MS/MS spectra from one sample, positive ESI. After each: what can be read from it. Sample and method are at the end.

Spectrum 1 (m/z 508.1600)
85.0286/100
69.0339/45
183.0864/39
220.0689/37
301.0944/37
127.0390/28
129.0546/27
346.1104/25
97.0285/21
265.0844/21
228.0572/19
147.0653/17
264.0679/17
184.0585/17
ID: Fragments with one fitting formula: 85.0286 C4H5O2+, 69.0339 C4H5O+. Candidate ion formulas, none certain: C19H30N3O11S+ 0.13. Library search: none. tR 0.3 min.

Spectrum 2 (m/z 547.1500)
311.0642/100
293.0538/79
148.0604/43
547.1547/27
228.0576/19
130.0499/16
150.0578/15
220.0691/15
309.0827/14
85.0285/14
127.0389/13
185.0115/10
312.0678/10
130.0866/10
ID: Fragments with one fitting formula: 130.0866 C6H12NO2+, 130.0499 C5H8NO3+, 85.0285 C4H5O2+. Formula: undetermined. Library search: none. tR 0.3 min.

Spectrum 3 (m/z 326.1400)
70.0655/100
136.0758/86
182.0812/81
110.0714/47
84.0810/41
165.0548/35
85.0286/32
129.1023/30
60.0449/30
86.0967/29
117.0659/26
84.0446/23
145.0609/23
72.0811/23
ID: Fragments with one fitting formula: 145.0609 C5H9N2O3+, 117.0659 C4H9N2O2+, 110.0714 C5H8N3+, 86.0967 C5H12N+, 85.0286 C4H5O2+, 84.0810 C5H10N+, 84.0446 C4H6NO+, 72.0811 C4H10N+, 70.0655 C4H8N+, 60.0449 C2H6NO+. Formula: undetermined. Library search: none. tR 0.5 min.

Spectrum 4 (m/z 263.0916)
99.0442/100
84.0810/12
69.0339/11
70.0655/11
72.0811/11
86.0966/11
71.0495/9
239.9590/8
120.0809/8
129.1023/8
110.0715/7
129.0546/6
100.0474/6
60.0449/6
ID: Fragments with one fitting formula: 120.0809 C8H10N+, 86.0966 C5H12N+, 84.0810 C5H10N+, 72.0811 C4H10N+, 71.0495 C4H7O+, 70.0655 C4H8N+, 69.0339 C4H5O+, 60.0449 C2H6NO+. Formula: undetermined. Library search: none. tR 0.5 min.

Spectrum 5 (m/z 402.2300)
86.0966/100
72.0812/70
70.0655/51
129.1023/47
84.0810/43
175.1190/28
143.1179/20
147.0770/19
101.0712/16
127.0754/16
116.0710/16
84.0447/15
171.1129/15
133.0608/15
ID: Fragments with one fitting formula: 116.0710 C5H10NO2+, 101.0712 C4H9N2O+, 86.0966 C5H12N+, 84.0810 C5H10N+, 84.0447 C4H6NO+, 72.0812 C4H10N+, 70.0655 C4H8N+. Formula: undetermined. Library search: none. tR 0.5 min.

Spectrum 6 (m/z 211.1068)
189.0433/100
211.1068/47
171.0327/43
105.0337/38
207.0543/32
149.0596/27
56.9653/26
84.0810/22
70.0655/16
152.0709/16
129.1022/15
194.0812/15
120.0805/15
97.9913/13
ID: Neutral losses: NH3 to 194.0812. Fragments with one fitting formula: 152.0709 C8H10NO2+, 120.0805 C8H10N+, 84.0810 C5H10N+, 70.0655 C4H8N+. Formula: undetermined. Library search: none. tR 0.8 min.

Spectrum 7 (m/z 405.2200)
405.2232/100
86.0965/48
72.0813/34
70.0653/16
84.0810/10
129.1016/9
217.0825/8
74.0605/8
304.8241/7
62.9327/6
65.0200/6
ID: Fragments with one fitting formula: 86.0965 C5H12N+, 84.0810 C5H10N+, 74.0605 C3H8NO+, 72.0813 C4H10N+, 70.0653 C4H8N+. Formula: undetermined. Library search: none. tR 1.2 min.

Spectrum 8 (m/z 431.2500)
86.0966/100 "C5H12N+"
72.0811/58 "C4H10N+"
70.0655/36 "C4H8N+"
157.1339/29 "C8H17N2O+"
247.1292/27 "C10H19N2O5+"
129.1023/26 "C6H13N2O+"
148.0606/23 "C5H10NO4+"
110.0714/22 "C5H8N3+"
84.0809/21 "C5H10N+"
217.1188/20 "C9H17N2O4+"
185.1287/20 "C9H17N2O2+"
261.1429/19
143.1179/18 "C7H15N2O+"
171.1127/16 "C8H15N2O2+"
ID: Ion C19H35N4O7+, likely [M+H]+ of C19H34N4O7; structure open. tR 1.4 min.

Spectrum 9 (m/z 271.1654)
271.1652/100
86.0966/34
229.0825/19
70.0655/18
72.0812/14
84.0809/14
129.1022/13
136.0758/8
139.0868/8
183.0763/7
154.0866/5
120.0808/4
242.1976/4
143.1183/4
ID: Fragments with one fitting formula: 154.0866 C8H12NO2+, 143.1183 C7H15N2O+, 139.0868 C7H11N2O+, 120.0808 C8H10N+, 86.0966 C5H12N+, 84.0809 C5H10N+, 72.0812 C4H10N+, 70.0655 C4H8N+. Formula: undetermined. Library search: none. tR 1.5 min.

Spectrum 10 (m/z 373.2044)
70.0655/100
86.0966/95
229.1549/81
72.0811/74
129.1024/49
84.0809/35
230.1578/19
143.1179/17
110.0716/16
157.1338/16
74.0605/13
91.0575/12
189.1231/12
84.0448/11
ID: Fragments with one fitting formula: 157.1338 C8H17N2O+, 86.0966 C5H12N+, 84.0809 C5H10N+, 84.0448 C4H6NO+, 74.0605 C3H8NO+, 72.0811 C4H10N+, 70.0655 C4H8N+. Formula: undetermined. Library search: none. tR 1.5 min.

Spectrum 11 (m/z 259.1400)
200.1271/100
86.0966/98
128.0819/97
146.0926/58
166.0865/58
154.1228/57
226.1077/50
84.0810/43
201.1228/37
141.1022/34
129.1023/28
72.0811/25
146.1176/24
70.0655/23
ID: Fragments with one fitting formula: 128.0819 C5H10N3O+, 86.0966 C5H12N+, 84.0810 C5H10N+, 72.0811 C4H10N+, 70.0655 C4H8N+. Candidate ion formulas, none certain: C10H19N4O4+ 0.25. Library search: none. tR 1.6 min.

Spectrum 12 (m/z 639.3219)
421.2201/100 "C19H37N2O4S2+"
422.2237/30
241.0952/10
403.2109/4
ID: Ion C26H51N6O8S2+, likely [2M+H]+ of C13H25N3O4S; structure open. Another ion of the same compound would help confirm this. tR 1.7 min.

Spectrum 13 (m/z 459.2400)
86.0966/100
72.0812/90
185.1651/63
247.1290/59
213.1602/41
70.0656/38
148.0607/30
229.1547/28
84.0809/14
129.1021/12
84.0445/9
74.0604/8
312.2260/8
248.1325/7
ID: Fragments with one fitting formula: 86.0966 C5H12N+, 84.0809 C5H10N+, 84.0445 C4H6NO+, 74.0604 C3H8NO+, 72.0812 C4H10N+, 70.0656 C4H8N+. Formula: undetermined. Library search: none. tR 1.7 min.

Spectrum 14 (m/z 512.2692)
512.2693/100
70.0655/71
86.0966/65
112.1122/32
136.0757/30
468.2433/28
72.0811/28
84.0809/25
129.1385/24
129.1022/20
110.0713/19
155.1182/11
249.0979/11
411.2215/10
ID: Fragments with one fitting formula: 155.1182 C8H15N2O+, 129.1385 C7H17N2+, 112.1122 C7H14N+, 110.0713 C5H8N3+, 86.0966 C5H12N+, 84.0809 C5H10N+, 72.0811 C4H10N+, 70.0655 C4H8N+. Formula: undetermined. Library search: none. tR 1.8 min.

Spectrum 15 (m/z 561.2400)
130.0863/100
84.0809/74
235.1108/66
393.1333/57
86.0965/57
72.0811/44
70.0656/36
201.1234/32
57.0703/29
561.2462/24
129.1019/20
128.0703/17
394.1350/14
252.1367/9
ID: Fragments with one fitting formula: 86.0965 C5H12N+, 84.0809 C5H10N+, 72.0811 C4H10N+, 70.0656 C4H8N+, 57.0703 C4H9+. Formula: undetermined. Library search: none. tR 1.9 min.

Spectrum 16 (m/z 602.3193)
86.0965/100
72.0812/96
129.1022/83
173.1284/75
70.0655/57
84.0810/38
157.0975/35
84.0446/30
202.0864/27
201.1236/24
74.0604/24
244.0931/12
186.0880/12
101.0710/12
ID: Fragments with one fitting formula: 157.0975 C7H13N2O2+, 101.0710 C4H9N2O+, 86.0965 C5H12N+, 84.0810 C5H10N+, 84.0446 C4H6NO+, 74.0604 C3H8NO+, 72.0812 C4H10N+, 70.0655 C4H8N+. Formula: undetermined. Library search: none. tR 2.0 min.

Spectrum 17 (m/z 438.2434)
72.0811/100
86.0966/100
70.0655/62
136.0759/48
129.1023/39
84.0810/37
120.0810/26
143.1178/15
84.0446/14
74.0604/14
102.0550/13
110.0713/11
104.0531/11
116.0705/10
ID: Fragments with one fitting formula: 136.0759 C8H10NO+, 120.0810 C8H10N+, 116.0705 C5H10NO2+, 110.0713 C5H8N3+, 102.0550 C4H8NO2+, 86.0966 C5H12N+, 84.0810 C5H10N+, 84.0446 C4H6NO+, 74.0604 C3H8NO+, 72.0811 C4H10N+, 70.0655 C4H8N+. Formula: undetermined. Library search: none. tR 2.1 min.

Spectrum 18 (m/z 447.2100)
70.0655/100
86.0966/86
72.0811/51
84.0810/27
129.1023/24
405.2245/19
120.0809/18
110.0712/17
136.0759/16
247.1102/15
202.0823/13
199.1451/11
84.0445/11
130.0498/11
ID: Fragments with one fitting formula: 136.0759 C8H10NO+, 130.0498 C5H8NO3+, 120.0809 C8H10N+, 110.0712 C5H8N3+, 86.0966 C5H12N+, 84.0810 C5H10N+, 84.0445 C4H6NO+, 72.0811 C4H10N+, 70.0655 C4H8N+. Candidate ion formulas, none certain: C21H32N2NaO7+ 0.10; C19H27N8O5+ 0.08. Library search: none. tR 2.1 min.

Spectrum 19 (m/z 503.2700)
86.0966/100 "C5H12N+"
187.1078/90 "C8H15N2O3+"
70.0655/67 "C4H8N+"
72.0811/50 "C4H10N+"
243.1337/43 "C11H19N2O4+"
84.0809/24 "C5H10N+"
129.1022/24 "C6H13N2O+"
120.0809/20 "C8H10N+"
191.1184/19 "C11H15N2O+"
132.1020/19 "C6H14NO2+"
215.1395/19 "C10H19N2O3+"
219.1131/16 "C12H15N2O2+"
136.0758/16 "C8H10NO+"
173.1279/13 "C8H17N2O2+"
ID: Tentative composition C22H39N4O9+. tR 2.1 min.

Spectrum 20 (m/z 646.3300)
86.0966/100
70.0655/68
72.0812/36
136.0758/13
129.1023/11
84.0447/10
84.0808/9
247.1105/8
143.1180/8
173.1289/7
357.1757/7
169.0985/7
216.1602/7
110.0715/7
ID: Fragments with one fitting formula: 86.0966 C5H12N+, 84.0808 C5H10N+, 84.0447 C4H6NO+, 72.0812 C4H10N+, 70.0655 C4H8N+. Formula: undetermined. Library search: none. tR 2.2 min.

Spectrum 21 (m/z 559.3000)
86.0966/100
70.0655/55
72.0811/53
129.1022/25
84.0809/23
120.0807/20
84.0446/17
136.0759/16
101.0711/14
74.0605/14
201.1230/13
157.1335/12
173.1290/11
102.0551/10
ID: Fragments with one fitting formula: 136.0759 C8H10NO+, 120.0807 C8H10N+, 102.0551 C4H8NO2+, 101.0711 C4H9N2O+, 86.0966 C5H12N+, 84.0809 C5H10N+, 84.0446 C4H6NO+, 74.0605 C3H8NO+, 72.0811 C4H10N+, 70.0655 C4H8N+. Candidate ion formulas, none certain: C30H43N2O8+ 0.09. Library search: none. tR 2.2 min.

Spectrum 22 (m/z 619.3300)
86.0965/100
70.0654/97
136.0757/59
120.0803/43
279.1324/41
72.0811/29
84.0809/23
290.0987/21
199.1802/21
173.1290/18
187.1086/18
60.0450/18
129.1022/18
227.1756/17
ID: Fragments with one fitting formula: 120.0803 C8H10N+, 86.0965 C5H12N+, 84.0809 C5H10N+, 72.0811 C4H10N+, 70.0654 C4H8N+, 60.0450 C2H6NO+. Formula: undetermined. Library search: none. tR 2.2 min.

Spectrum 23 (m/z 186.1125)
126.0914/100 "C7H12NO+ (C2H4O2 lost)"
186.1126/41 "C9H16NO3+ (precursor)"
84.9599/18
83.0857/11 "C6H11+"
127.0948/8
81.0701/5 "C6H9+"
143.9970/5
117.9798/4
ID: Ion C9H16NO3+, likely [M+H]+ of C9H15NO3; structure open. tR 2.2 min.

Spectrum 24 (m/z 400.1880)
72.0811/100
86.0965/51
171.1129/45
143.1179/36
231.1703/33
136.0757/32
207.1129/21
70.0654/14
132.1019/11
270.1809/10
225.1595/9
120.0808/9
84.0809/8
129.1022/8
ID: Fragments with one fitting formula: 120.0808 C8H10N+, 86.0965 C5H12N+, 84.0809 C5H10N+, 72.0811 C4H10N+, 70.0654 C4H8N+. Candidate ion formulas, none certain: C21H26N3O5+ 0.14. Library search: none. tR 2.3 min.

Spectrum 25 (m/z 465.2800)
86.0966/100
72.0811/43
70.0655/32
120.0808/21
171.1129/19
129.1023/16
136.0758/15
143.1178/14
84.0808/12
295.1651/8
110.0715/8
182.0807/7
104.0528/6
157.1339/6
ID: Fragments with one fitting formula: 157.1339 C8H17N2O+, 120.0808 C8H10N+, 86.0966 C5H12N+, 84.0808 C5H10N+, 72.0811 C4H10N+, 70.0655 C4H8N+. Formula: undetermined. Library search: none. tR 2.3 min.

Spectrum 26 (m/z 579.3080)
72.0811/100 "C4H10N+"
86.0965/99 "C5H12N+"
70.0655/81 "C4H8N+"
136.0758/62 "C8H10NO+"
171.1496/32 "C9H19N2O+"
129.1021/28 "C6H13N2O+"
199.1441/20 "C10H19N2O2+"
120.0808/17 "C8H10N+"
84.0809/17 "C5H10N+"
101.0712/13 "C4H9N2O+"
215.1399/11
84.0449/11 "C4H6NO+"
74.0603/8 "C3H8NO+"
110.0713/8 "C5H8N3+"
ID: Ion C25H44N6NaO8+, likely [M+Na]+ of C25H44N6O8; structure open. Another ion of the same compound would help confirm this. tR 2.3 min.

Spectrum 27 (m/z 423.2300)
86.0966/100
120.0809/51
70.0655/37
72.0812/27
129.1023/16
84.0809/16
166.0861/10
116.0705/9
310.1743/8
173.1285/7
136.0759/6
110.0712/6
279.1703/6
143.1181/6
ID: Fragments with one fitting formula: 143.1181 C7H15N2O+, 136.0759 C8H10NO+, 120.0809 C8H10N+, 116.0705 C5H10NO2+, 110.0712 C5H8N3+, 86.0966 C5H12N+, 84.0809 C5H10N+, 72.0812 C4H10N+, 70.0655 C4H8N+. Candidate ion formulas, none certain: C22H35N2O4S+ 0.13. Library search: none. tR 2.5 min.

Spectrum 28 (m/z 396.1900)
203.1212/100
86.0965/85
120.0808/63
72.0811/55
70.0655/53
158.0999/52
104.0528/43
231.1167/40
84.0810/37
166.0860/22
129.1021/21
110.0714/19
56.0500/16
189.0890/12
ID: Fragments with one fitting formula: 120.0808 C8H10N+, 86.0965 C5H12N+, 84.0810 C5H10N+, 72.0811 C4H10N+, 70.0655 C4H8N+, 56.0500 C3H6N+. Formula: undetermined. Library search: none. tR 2.5 min.

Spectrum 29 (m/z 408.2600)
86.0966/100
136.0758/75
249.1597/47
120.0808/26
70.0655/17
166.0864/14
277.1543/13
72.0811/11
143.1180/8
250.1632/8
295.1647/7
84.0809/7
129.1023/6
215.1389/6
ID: Fragments with one fitting formula: 120.0808 C8H10N+, 86.0966 C5H12N+, 84.0809 C5H10N+, 72.0811 C4H10N+, 70.0655 C4H8N+. Formula: undetermined. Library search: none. tR 2.5 min.

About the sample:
Sample origin: Rattus norvegicus
MS platform: Q Exactive
Preparation in this study: Fecal pellets (50 mg) extracted with 50% MeOH, bead homogenized, lyophilized, resuspended in 50% MeOH; Vanquish UHPLC Kinetex C18, Q Exactive, positive mode, MS/MS.
Study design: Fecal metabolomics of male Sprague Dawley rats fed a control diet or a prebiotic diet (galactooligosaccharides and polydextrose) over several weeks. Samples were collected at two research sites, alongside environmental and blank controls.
This injection: material: feces
Study: ONR RatStudy
